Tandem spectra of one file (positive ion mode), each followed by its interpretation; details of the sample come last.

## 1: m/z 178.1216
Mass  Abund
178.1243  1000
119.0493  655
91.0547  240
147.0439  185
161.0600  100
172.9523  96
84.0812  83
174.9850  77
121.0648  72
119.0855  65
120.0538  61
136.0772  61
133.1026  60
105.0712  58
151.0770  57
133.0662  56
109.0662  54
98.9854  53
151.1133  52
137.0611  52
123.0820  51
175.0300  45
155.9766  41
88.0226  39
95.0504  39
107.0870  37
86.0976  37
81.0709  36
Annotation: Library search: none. No confident formula. Losses from the precursor: C3H9N to 119.0493. By mass alone: 121.0648 C8H9O+, 119.0855 C9H11+, 91.0547 C7H7+, 84.0812 C5H10N+. Elutes at 1.3 min.

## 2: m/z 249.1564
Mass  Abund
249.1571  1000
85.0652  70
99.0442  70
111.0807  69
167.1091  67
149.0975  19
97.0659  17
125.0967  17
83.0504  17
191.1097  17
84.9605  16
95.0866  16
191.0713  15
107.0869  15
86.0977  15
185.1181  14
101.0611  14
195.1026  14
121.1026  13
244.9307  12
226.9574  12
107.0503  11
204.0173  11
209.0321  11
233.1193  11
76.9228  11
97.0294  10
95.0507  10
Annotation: Ion formula C12H22N2NaO2+; adduct and structure open. This scan alone may not settle the call. Elutes at 1.3 min.

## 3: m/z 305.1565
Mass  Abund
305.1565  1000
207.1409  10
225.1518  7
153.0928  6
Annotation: Ion formula C12H26NaO7+; adduct and structure open. Another ion of the same compound would help confirm this. Elutes at 1.4 min.

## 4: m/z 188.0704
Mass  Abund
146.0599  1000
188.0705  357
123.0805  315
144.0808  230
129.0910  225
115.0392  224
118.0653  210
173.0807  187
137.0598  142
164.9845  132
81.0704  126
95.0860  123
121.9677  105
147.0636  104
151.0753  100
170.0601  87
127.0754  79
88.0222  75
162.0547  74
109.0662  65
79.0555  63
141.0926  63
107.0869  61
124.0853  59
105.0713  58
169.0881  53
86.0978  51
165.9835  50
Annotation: Ion formula C11H10NO2+; adduct and structure open. Elutes at 1.5 min.

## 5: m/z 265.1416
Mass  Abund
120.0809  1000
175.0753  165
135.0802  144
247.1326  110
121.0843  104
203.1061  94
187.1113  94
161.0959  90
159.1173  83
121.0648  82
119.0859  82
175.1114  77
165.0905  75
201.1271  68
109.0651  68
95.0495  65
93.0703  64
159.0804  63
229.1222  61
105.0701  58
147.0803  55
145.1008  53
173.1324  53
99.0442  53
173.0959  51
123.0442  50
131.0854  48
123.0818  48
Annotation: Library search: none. No confident formula. Losses from the precursor: H2O to 247.1326. By mass alone: 173.1324 C13H17+, 145.1008 C11H13+, 135.0802 C9H11O+, 121.0648 C8H9O+, 120.0809 C8H10N+, 109.0651 C7H9O+, 99.0442 C5H7O2+, 95.0495 C6H7O+, 93.0703 C7H9+. Elutes at 1.5 min.

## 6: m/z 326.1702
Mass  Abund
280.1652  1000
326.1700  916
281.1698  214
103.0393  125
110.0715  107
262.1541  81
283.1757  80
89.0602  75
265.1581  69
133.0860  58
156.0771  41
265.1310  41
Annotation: C15H24N3O5+; most likely C15H23N3O5 as [M+H]+. No structure assigned. Elutes at 1.7 min.
Annotated peaks: 326.1700 = C15H24N3O5+ precursor; 280.1652 = C14H22N3O3+ (CH2O2 lost); 262.1541 = C14H20N3O2+ (CH2O2 + H2O lost); 156.0771 = C6H10N3O2+; 133.0860 = C6H13O3+; 110.0715 = C5H8N3+; 103.0393 = C4H7O3+; 89.0602 = C4H9O2+
Candidates for C15H23N3O5 [M+H]+, with the chance of each: O=C(O)CCCCCCCC(=O)NC(Cc1cnc[nH]1)C(=O)O (in silico) 20%; none of these 80%

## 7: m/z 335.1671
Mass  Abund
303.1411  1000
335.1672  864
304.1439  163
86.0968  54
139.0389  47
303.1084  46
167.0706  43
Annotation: Best ion formula, uncertain: C13H28NaO8+. Elutes at 1.8 min.
Annotated peaks: 335.1672 = C13H28NaO8+ precursor; 303.1411 = C12H24NaO7+ (CH4O lost); 167.0706 = C9H11O3+; 139.0389 = C7H7O3+

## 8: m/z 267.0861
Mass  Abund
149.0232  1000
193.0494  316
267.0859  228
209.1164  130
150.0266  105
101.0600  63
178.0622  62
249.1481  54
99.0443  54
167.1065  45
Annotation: C13H15O6+; most likely C13H14O6 as [M+H]+. No structure assigned. Elutes at 2.1 min.
Annotated peaks: 267.0859 = C13H15O6+ precursor; 193.0494 = C10H9O4+ (C3H6O2 lost); 167.1065 = C10H15O2+ (C3O4 lost); 149.0232 = C8H5O3+; 101.0600 = C5H9O2+; 99.0443 = C5H7O2+
Candidates for C13H14O6 [M+H]+, with the chance of each: O=C(OCCO)c1ccccc1C(=O)OCC1CO1 35%; none of these 65%

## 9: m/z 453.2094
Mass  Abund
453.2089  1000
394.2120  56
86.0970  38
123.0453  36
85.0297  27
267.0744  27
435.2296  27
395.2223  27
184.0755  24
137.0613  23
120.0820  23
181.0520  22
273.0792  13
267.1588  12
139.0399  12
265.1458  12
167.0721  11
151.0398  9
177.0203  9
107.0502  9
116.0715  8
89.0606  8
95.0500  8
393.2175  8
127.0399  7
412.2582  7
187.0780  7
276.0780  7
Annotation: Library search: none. No confident formula. By mass alone: 86.0970 C5H12N+. Elutes at 2.2 min.

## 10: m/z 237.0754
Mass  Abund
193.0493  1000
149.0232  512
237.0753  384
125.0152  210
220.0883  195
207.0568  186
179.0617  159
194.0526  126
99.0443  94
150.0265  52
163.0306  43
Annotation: C12H13O5+; most likely C12H12O5 as [M+H]+. No structure assigned. Elutes at 2.2 min.
Annotated peaks: 237.0753 = C12H13O5+ precursor; 193.0493 = C10H9O4+ (C2H4O lost); 149.0232 = C8H5O3+ (C4H8O2 lost); 99.0443 = C5H7O2+

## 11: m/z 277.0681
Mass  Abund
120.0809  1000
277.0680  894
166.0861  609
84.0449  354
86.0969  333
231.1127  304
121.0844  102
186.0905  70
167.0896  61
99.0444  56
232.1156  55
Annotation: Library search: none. No confident formula. By mass alone: 99.0444 C5H7O2+, 84.0449 C4H6NO+. Elutes at 2.2 min.

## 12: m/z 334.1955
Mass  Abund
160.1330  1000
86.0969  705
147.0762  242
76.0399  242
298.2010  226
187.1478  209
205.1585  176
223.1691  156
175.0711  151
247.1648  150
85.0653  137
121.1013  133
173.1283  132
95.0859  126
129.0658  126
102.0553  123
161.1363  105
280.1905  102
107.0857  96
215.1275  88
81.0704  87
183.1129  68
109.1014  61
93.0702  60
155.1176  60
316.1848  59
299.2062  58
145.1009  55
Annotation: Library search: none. Formula candidates: C16H33NO2PS+ 0.30; C14H28N3O6+ 0.16. By mass alone: 173.1283 C8H17N2O2+, 160.1330 C8H18NO2+, 155.1176 C8H15N2O+, 147.0762 C5H11N2O3+, 145.1009 C11H13+, 129.0658 C5H9N2O2+, 121.1013 C9H13+, 109.1014 C8H13+, 107.0857 C8H11+, 102.0553 C4H8NO2+, 95.0859 C7H11+, 93.0702 C7H9+, 86.0969 C5H12N+, 85.0653 C5H9O+, 81.0704 C6H9+, 76.0399 C2H6NO2+. Elutes at 2.2 min.

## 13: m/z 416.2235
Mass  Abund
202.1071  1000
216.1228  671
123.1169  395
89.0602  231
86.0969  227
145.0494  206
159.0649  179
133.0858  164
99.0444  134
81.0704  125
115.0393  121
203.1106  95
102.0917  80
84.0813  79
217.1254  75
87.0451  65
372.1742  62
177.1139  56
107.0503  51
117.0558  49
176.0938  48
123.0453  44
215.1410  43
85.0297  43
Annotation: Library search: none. No confident formula. By mass alone: 133.0858 C6H13O3+, 123.1169 C9H15+, 115.0393 C5H7O3+, 102.0917 C5H12NO+, 99.0444 C5H7O2+, 89.0602 C4H9O2+, 86.0969 C5H12N+, 84.0813 C5H10N+, 81.0704 C6H9+. Elutes at 2.2 min.

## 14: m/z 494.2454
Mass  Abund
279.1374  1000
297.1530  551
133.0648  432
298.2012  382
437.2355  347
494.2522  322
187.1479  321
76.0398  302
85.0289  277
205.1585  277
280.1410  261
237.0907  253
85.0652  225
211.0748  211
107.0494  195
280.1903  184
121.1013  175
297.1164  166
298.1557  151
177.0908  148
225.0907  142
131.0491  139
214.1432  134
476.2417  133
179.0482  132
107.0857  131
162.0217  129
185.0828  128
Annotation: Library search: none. No confident formula. By mass alone: 121.1013 C9H13+, 107.0857 C8H11+, 107.0494 C7H7O+, 85.0652 C5H9O+, 85.0289 C4H5O2+, 76.0398 C2H6NO2+. Elutes at 2.3 min.

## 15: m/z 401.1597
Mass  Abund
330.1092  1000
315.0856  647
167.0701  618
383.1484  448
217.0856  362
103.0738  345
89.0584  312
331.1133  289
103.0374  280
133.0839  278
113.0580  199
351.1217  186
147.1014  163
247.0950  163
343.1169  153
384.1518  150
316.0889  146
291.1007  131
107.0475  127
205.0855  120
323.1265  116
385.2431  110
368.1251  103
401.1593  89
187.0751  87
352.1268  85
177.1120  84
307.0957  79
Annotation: C22H25O7+; most likely C22H24O7 as [M+H]+. No structure assigned. Elutes at 2.3 min.
Annotated peaks: 401.1593 = C22H25O7+ precursor; 383.1484 = C22H23O6+ (H2O lost); 368.1251 = C21H20O6+•; 351.1217 = C21H19O5+ (CH6O2 lost); 343.1169 = C19H19O6+ (C3H6O lost); 330.1092 = C18H18O6+•; 315.0856 = C17H15O6+ (C5H10O lost); 307.0957 = C19H15O4+ (C3H10O3 lost); 291.1007 = C19H15O3+; 217.0856 = C13H13O3+; 205.0855 = C12H13O3+; 187.0751 = C12H11O2+; 177.1120 = C8H17O4+; 167.0701 = C9H11O3+; 147.1014 = C7H15O3+
Candidates for C22H26O8 [M+H-H2O]+, with the chance of each: syringaresinol, COc1cc(C2OCC3C(c4cc(OC)c(O)c(OC)c4)OCC23)cc(OC)c1O 17%; none of these 83%

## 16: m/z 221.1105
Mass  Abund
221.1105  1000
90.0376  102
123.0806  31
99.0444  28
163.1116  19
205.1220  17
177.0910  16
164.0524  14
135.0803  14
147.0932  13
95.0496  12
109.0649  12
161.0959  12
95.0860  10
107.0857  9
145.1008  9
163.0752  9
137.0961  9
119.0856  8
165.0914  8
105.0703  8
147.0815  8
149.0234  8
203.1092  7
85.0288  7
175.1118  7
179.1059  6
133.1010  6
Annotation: Best ion formula, uncertain: C12H17N2S+. The call may need more than this one scan. Elutes at 2.3 min.

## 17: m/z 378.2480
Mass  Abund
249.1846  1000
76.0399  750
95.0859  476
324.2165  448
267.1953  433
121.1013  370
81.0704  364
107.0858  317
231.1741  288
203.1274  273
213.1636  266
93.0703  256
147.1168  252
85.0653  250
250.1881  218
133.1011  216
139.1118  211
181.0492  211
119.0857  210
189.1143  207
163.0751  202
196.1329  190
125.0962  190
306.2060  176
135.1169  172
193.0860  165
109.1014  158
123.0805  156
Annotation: C18H36NO7+; most likely C18H35NO7 as [M+H]+. No structure assigned. Elutes at 2.4 min.
Annotated peaks: 324.2165 = C18H30NO4+ (3 H2O lost); 306.2060 = C18H28NO3+ (H8O4 lost); 267.1953 = C16H27O3+; 249.1846 = C16H25O2+; 231.1741 = C16H23O+; 213.1636 = C16H21+; 203.1274 = C10H19O4+; 196.1329 = C11H18NO2+; 193.0860 = C11H13O3+; 189.1143 = C12H15NO+•; 181.0492 = C9H9O4+; 163.0751 = C10H11O2+; 147.1168 = C11H15+; 139.1118 = C9H15O+; 135.1169 = C10H15+; 133.1011 = C10H13+; 121.1013 = C9H13+; 119.0857 = C9H11+; 109.1014 = C8H13+; 107.0858 = C8H11+; 95.0859 = C7H11+; 93.0703 = C7H9+; 85.0653 = C5H9O+; 81.0704 = C6H9+; 76.0399 = C2H6NO2+

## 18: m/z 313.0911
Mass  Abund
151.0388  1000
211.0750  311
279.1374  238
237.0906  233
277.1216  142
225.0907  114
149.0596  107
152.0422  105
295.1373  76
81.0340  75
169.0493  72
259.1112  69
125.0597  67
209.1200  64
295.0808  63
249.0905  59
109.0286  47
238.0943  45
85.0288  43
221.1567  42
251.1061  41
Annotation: Best ion formula, uncertain: C14H17O8+. Some main peaks are unassigned, so the spectrum may be mixed. Elutes at 2.4 min.

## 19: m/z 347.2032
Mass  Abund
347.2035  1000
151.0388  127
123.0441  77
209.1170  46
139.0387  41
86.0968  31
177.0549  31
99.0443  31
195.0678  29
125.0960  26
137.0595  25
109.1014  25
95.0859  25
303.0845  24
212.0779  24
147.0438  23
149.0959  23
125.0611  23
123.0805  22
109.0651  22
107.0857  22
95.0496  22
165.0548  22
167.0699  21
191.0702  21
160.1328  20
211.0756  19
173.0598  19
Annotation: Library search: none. No confident formula. By mass alone: 149.0959 C10H13O+, 139.0387 C7H7O3+, 123.0441 C7H7O2+, 109.1014 C8H13+, 109.0651 C7H9O+, 107.0857 C8H11+, 99.0443 C5H7O2+, 95.0859 C7H11+, 95.0496 C6H7O+, 86.0968 C5H12N+. Elutes at 2.4 min.

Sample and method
Sample origin: Homo sapiens
Mass spectrometer: Q Exactive
Preparation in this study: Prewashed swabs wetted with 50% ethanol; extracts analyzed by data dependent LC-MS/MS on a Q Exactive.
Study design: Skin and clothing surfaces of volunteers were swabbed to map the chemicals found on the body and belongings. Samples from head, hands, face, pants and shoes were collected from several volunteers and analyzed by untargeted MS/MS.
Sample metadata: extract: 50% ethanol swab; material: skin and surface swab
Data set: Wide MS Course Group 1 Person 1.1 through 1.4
